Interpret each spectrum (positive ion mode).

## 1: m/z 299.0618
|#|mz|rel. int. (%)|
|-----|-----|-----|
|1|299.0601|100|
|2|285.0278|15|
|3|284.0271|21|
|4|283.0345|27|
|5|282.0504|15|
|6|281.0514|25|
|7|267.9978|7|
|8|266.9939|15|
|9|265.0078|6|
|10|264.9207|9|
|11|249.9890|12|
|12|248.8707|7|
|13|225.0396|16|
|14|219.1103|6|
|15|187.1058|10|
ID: Reads as metal adduct ion. This scan alone may not settle the call. Confidence 0.73. Observed at 481 s.

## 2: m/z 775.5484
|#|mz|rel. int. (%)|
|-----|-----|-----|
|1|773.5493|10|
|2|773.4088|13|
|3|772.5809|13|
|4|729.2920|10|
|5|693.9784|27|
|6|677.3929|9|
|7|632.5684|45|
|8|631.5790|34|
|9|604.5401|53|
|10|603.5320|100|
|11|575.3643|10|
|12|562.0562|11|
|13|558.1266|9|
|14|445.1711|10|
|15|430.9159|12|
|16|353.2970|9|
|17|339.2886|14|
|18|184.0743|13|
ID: Likely formula C42H79O10P ([M+H]+, ion C42H80O10P+). Observed at 483 s.

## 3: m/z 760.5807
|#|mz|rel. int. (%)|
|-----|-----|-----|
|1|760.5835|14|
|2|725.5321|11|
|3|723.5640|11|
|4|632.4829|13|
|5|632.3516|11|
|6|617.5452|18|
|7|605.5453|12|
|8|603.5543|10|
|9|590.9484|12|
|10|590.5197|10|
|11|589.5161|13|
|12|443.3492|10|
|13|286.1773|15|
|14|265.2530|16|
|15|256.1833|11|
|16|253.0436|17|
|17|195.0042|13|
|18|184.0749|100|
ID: Tentatively the lipid PC 34:1 (C42H82NO8P, [M+H]+). This scan alone may not settle the call. Confidence 0.65. Observed at 507 s.
Peaks: 760.5835: precursor; 589.5161: C38H69O4+; 286.1773: C11H29NO5P+; 265.2530: C18H33O+; 195.0042: C5H8O6P+; 184.0749: C12H10NO+

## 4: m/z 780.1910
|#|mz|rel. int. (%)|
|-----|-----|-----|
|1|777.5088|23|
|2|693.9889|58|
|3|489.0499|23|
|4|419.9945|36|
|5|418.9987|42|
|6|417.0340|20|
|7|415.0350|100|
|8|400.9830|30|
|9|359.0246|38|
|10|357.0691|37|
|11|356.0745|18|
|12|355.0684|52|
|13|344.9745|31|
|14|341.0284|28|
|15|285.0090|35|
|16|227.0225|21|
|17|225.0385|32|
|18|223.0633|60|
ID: Reads as siloxane background ion. This scan alone may not settle the call. Confidence 0.93. Observed at 519 s.

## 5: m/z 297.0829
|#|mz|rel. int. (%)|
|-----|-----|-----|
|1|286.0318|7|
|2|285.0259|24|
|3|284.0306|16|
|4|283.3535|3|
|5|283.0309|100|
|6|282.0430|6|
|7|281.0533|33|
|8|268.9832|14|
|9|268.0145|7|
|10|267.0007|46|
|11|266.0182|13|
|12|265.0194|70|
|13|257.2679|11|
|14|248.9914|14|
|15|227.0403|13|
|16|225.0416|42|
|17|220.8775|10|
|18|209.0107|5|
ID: Reads as siloxane background ion. This scan alone may not settle the call. Confidence 0.93. Observed at 519 s.

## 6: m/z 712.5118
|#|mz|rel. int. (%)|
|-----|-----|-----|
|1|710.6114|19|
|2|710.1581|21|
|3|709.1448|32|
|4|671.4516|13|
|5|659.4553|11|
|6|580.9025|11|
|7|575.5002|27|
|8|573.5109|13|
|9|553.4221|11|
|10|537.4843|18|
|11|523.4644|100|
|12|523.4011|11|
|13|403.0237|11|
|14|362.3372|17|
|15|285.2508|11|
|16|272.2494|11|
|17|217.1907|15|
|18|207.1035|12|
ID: Likely formula C36H71O10P ([M+NH4]+, ion C36H75NO10P+). Observed at 533 s.

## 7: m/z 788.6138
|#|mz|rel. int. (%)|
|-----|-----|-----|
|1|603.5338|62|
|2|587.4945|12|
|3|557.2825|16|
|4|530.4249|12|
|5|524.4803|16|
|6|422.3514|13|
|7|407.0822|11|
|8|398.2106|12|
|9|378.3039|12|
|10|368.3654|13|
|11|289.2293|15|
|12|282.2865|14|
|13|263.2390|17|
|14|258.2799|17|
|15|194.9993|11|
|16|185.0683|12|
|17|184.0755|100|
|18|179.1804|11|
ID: Likely the lipid PC 36:1 (C44H86NO8P, [M+H]+). Confidence 0.74. Observed at 534 s.
Peaks: 603.5338: C39H71O4+; 258.2799: C16H36NO+; 185.0683: C8H11NO4+•; 184.0755: C12H10NO+

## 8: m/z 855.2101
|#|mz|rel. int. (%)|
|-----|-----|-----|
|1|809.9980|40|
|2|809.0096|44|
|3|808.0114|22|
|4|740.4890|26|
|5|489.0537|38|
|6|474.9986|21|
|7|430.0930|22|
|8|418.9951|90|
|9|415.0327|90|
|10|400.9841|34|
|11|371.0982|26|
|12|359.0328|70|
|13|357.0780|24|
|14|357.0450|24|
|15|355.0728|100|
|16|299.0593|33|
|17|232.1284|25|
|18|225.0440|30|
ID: Ion formula probably C42H40NaO18+. This scan alone may not settle the call. Confidence 0.80. Observed at 543 s.
Peaks: 474.9986: C16H11O17+; 415.0327: C10H16NaO16+; 400.9841: C10H9O17+; 371.0982: C16H19O10+; 357.0450: C14H13O11+

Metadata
Mass spectrometer: maXis
Study design: Fungus garden samples from the ant Trachymyrmex septentrionalis were collected at several sites and extracted for untargeted LC-MS/MS. The data serve as a test set for the Network Annotation Propagation tool, with no experimental comparison.
Run type: blank
Method: C18 reversed phase, ESI, maXis Q-TOF
Title: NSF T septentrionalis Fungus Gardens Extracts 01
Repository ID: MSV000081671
